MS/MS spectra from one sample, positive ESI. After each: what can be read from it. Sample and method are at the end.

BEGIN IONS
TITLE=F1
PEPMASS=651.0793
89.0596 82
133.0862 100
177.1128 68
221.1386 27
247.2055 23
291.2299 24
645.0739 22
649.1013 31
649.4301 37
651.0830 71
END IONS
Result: By mass alone: 89.0596 C4H9O2+. Retention time: 367 s.

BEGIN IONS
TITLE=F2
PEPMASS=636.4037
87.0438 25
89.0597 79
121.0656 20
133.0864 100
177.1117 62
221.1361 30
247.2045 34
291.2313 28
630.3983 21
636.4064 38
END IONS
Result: By mass alone: 89.0597 C4H9O2+, 87.0438 C4H7O2+. Retention time: 367 s.

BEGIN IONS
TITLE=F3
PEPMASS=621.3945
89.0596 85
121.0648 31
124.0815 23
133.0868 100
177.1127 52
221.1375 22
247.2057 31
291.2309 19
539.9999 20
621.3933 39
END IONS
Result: Ion formula probably C42H53O4+. The call may need more than this one scan. Retention time: 368 s.

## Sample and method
Species: Homo sapiens
MS platform: maXis
Study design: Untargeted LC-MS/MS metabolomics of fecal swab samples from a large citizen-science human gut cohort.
Material: feces
Extract: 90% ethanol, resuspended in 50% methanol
Clinical group: healthy
Title: AmericanGut3K dataset
Repository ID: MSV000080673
